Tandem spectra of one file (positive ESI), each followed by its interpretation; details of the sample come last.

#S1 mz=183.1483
Large, > 40 %: m/z 183.148 [C10H19N2O+ precursor] 156.137 [C9H18NO+ (loss of HCN)]
Medium, 10–40 %: m/z 157.138 97.969
Small, ≤ 10 %: m/z 165.127 159.963 156.166 151.068 141.084 100.083
Best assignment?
Ion C10H19N2O+, likely [M+H]+ of C10H18N2O; structure open. This scan alone may not settle the call. Estimated probability 0.92. It comes off at 3.4 min.

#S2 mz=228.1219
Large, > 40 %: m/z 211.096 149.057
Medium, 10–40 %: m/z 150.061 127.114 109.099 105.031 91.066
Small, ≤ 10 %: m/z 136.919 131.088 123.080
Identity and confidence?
The ion is C11H18NO4+. This scan alone may not settle the call. Much of the strong signal is not assigned to this ion. It comes off at 3.4 min.

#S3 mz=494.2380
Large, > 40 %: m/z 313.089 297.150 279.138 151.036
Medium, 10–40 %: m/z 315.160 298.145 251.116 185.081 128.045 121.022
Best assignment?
The ion is C25H36NO9+. This scan alone may not settle the call. It comes off at 3.4 min.

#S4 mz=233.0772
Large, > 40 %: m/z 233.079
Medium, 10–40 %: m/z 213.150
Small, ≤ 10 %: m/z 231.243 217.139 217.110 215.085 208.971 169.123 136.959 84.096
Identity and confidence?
Ion formula probably C11H14NaO4+. Another ion of the same compound would help confirm this. It comes off at 3.4 min.

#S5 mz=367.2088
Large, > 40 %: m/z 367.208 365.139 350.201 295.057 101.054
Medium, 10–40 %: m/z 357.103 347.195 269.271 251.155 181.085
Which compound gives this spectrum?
Ion formula probably C16H27N6O4+. This scan alone may not settle the call. Much of the strong signal is not assigned to this ion. It comes off at 3.5 min.

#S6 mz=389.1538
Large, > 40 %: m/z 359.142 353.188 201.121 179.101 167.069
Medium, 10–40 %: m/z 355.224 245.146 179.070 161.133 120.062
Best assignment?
Precursor loses CH2O to 359.142. By mass alone: 161.133 C12H17+. It comes off at 3.5 min.

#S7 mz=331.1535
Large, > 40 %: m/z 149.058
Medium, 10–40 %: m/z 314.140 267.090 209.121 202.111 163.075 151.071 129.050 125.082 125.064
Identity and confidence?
Ion formula probably C19H23O5+. This scan alone may not settle the call. Much of the strong signal is not assigned to this ion. It comes off at 3.5 min.

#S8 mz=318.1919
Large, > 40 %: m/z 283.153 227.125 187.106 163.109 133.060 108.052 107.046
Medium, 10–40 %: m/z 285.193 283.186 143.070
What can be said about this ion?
Precursor loses H2O + NH3 to 283.153. It comes off at 3.6 min.

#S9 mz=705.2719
Large, > 40 %: m/z 181.048 [C9H9O4+]
Medium, 10–40 %: m/z 476.239 393.158 [C13H29O13+] 376.133 343.103 [C15H19O9+] 200.056 182.055 171.083 163.073 131.054
Which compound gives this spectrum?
Ion C35H45O15+, likely [M+H]+ of C35H44O15; structure open. Likely class: Lignan glycosides. This scan alone may not settle the call. Estimated probability 0.89. It comes off at 3.6 min.
Ranked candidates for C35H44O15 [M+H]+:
  COc1cc(CC(CO)C(CO)Cc2ccc(OC3OC(COC(=O)c4cc(OC)c(O)c(OC)c4)C(O)C(O)C3O)c(OC)c2)ccc1O (in silico): 13%
  none of these: 87%

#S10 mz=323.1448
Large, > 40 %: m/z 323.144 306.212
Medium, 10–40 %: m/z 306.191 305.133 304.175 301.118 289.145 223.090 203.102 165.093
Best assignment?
Precursor loses H2O to 305.133. It comes off at 3.6 min.

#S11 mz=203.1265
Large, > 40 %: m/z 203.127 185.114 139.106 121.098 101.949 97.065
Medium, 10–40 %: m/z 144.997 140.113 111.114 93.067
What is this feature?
The ion is C10H19O4+. This scan alone may not settle the call. Much of the strong signal is not assigned to this ion. It comes off at 3.6 min.

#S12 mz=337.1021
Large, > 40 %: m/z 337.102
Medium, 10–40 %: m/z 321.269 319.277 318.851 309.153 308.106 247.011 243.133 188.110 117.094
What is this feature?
Ion formula probably C18H18NaO5+. Another ion of the same compound would help confirm this. Much of the strong signal is not assigned to this ion. It comes off at 3.6 min.

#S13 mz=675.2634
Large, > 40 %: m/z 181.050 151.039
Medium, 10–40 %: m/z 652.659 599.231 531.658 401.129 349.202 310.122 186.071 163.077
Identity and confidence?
The ion is C34H43O14+. This scan alone may not settle the call. Much of the strong signal is not assigned to this ion. It comes off at 3.7 min.

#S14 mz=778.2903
Large, > 40 %: m/z 181.049 [C9H9O4+]
Medium, 10–40 %: m/z 640.125 498.182 [C19H32NO14+] 419.140 399.121 [C25H19O5+] 344.084 [C10H18NO12+] 343.088 [C11H19O12+] 242.072 219.103 199.055
What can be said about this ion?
Ion formula probably C37H48NO17+. Estimated probability 0.81. It comes off at 3.7 min.

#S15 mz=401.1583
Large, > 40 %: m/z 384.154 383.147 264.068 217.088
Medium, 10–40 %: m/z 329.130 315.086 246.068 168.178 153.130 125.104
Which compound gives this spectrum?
Ion formula probably C22H25O7+. This scan alone may not settle the call. Much of the strong signal is not assigned to this ion. It comes off at 3.7 min.

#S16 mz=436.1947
Large, > 40 %: m/z 401.152 266.109 265.107 [C14H17O5+] 235.098 [C13H15O4+] 217.081 205.085 [C12H13O3+] 190.063 [C14H8N+] 173.055 167.070 [C9H11O3+]
Medium, 10–40 %: m/z 236.102
Which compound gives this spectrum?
Ion formula probably C22H30NO8+. Estimated probability 0.73. It comes off at 3.7 min.

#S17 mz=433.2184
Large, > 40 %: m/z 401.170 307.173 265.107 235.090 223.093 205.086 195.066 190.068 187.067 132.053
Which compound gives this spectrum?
Ion formula probably C24H33O7+. This scan alone may not settle the call. Much of the strong signal is not assigned to this ion. It comes off at 3.8 min.

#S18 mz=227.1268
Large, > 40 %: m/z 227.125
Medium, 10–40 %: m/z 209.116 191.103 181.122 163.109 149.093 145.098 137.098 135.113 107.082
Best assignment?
Precursor loses H2O to 209.116, CH2O2 to 181.122, CH2O2 + H2O to 163.109. It comes off at 3.8 min.

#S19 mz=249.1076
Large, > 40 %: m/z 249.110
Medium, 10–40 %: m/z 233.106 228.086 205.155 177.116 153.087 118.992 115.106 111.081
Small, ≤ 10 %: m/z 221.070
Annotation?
Ion formula probably C12H18NaO4+. Another ion of the same compound would help confirm this. It comes off at 3.8 min.

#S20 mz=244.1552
Large, > 40 %: m/z 227.126 [C12H19O4+ (loss of NH3)]
Medium, 10–40 %: m/z 228.130 209.154 209.115 [C12H17O3+ (loss of H2O + NH3)] 189.112 [C9H17O4+ (loss of C3H5N)] 182.130 163.107 162.932 135.115 [C10H15+] 99.082 [C6H11O+]
What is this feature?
Ion formula probably C12H22NO4+. Estimated probability 0.75. It comes off at 3.8 min.

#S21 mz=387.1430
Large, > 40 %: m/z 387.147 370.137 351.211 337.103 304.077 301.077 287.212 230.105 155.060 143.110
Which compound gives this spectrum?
Ion formula probably C21H23O7+. This scan alone may not settle the call. Much of the strong signal is not assigned to this ion. It comes off at 3.8 min.

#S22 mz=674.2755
Large, > 40 %: m/z 181.046
Medium, 10–40 %: m/z 644.847 579.282 522.162 [C24H28NO12+] 369.161 [C29H21+] 343.102 [C15H19O9+] 335.178 [C26H23+] 261.091 [C18H13O2+] 183.054 169.067
What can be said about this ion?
Ion formula probably C34H44NO13+. This scan alone may not settle the call. Estimated probability 0.77. It comes off at 3.8 min.

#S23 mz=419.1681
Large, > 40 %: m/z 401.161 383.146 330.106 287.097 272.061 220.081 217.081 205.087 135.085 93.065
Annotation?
Ion formula probably C22H27O8+. This scan alone may not settle the call. Much of the strong signal is not assigned to this ion. It comes off at 3.9 min.

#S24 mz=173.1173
Large, > 40 %: m/z 155.106 [C9H15O2+ (loss of H2O)]
Medium, 10–40 %: m/z 156.107 149.044 138.099 137.095 [C9H13O+ (loss of 2 H2O)] 120.088 119.086 [C9H11+ (loss of 3 H2O)] 109.101 [C8H13+ (loss of CH2O2 + H2O)] 95.083 89.942
Best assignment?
Ion C9H17O3+, likely [M+H]+ of C9H16O3; structure open. This scan alone may not settle the call. Estimated probability 0.93. It comes off at 3.9 min.
Ranked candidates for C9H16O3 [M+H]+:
  Hexacyclonate, O=C(O)CC1(CO)CCCCC1: 22%
  6-(2-hydroxybutyl)oxan-2-one, CCC(O)CC1CCCC(=O)O1: 8%
  FA 9:1+1O, O=CCCCCCCCC(=O)O: 7%
  8-oxo-nonanoic acid, CC(=O)CCCCCCC(=O)O: 6%
  none of these: 57%

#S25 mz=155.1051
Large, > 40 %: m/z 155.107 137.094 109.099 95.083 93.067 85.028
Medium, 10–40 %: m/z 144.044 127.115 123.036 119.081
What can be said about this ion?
Ion formula probably C9H15O2+. This scan alone may not settle the call. Much of the strong signal is not assigned to this ion. It comes off at 3.9 min.

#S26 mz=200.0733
Large, > 40 %: m/z 200.072 [C9H14NO2S+ precursor] 155.015 [C7H7O2S+ (loss of C2H7N)] 91.052
Medium, 10–40 %: m/z 183.155 167.041 156.017 146.962 136.113 [C9H14N+ (loss of O2S)] 110.065 109.065 [C7H9O+ (loss of C2H5NOS)]
Which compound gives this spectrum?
Ion C9H14NO2S+, likely [M+H]+ of C9H13NO2S; structure open. Estimated probability 0.81. It comes off at 3.9 min.
Ranked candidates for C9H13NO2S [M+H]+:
  N-Ethyl-o-toluenesulfonamide, CCNS(=O)(=O)c1ccccc1C: 18%
  N1,N1,4-trimethylbenzene-1-sulfonamide, Cc1ccc(S(=O)(=O)N(C)C)cc1: 13%
  Ethyl tosylamide, CCNS(=O)(=O)c1ccc(C)cc1: 10%
  none of these: 59%

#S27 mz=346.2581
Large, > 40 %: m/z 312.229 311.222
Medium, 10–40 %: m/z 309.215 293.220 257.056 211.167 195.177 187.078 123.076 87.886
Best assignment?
Ion formula probably C18H36NO5+. This scan alone may not settle the call. Much of the strong signal is not assigned to this ion. It comes off at 3.9 min.

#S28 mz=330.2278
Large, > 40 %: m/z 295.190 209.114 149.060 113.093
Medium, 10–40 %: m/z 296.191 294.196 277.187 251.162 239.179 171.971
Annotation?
Ion formula probably C17H32NO5+. Much of the strong signal is not assigned to this ion. It comes off at 3.9 min.

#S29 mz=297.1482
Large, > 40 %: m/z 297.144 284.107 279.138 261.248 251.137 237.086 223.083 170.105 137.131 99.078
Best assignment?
Precursor loses H2O to 279.138. It comes off at 4.0 min.

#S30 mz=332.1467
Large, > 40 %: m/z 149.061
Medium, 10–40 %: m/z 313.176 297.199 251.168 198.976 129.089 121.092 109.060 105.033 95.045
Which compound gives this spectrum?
Ion formula probably C18H22NO5+. This scan alone may not settle the call. Much of the strong signal is not assigned to this ion. It comes off at 4.0 min.

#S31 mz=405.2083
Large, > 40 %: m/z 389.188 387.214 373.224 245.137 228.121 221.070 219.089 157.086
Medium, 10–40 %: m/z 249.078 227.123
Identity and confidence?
No annotation. It comes off at 4.0 min.

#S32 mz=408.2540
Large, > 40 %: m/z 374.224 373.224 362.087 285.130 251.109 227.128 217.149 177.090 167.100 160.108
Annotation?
No annotation. It comes off at 4.1 min.

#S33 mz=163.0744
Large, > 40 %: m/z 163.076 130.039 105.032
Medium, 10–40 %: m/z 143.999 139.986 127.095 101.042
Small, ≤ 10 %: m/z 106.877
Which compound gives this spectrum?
The ion is C10H11O2+. This scan alone may not settle the call. It comes off at 4.1 min.

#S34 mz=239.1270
Large, > 40 %: m/z 163.075 [C10H11O2+ (loss of C3H8O2)] 105.032 [C7H5O+]
Medium, 10–40 %: m/z 164.078
Small, ≤ 10 %: m/z 239.125 223.118 191.014 175.114 138.059 117.087 106.037
Annotation?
Ion C13H19O4+, likely [M+H]+ of C13H18O4; structure open. Likely class: Benzene and substituted derivatives. This scan alone may not settle the call. Estimated probability 0.93. It comes off at 4.1 min.
Ranked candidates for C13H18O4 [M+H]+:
  1-(2-hydroxypropoxy)propan-2-yl benzoate, CC(O)COCC(C)OC(=O)c1ccccc1: 17%
  1-(1-hydroxypropan-2-yloxy)propan-2-yl benzoate, CC(CO)OCC(C)OC(=O)c1ccccc1: 8%
  2-(2-hydroxypropoxy)propyl benzoate, CC(O)COC(C)COC(=O)c1ccccc1: 8%
  3-(3-hydroxypropoxy)propyl benzoate, O=C(OCCCOCCCO)c1ccccc1: 5%
  2-(1-hydroxypropan-2-yloxy)propyl benzoate, CC(CO)OC(C)COC(=O)c1ccccc1: 4%
  none of these: 58%

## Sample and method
Sample origin: Homo sapiens
MS platform: maXis
Time: week 9
Material: skin swab, Foot
Treatment: personal products resumed
Method: C18 positive ESI, maXis Q-TOF
Clinical group: healthy
Project: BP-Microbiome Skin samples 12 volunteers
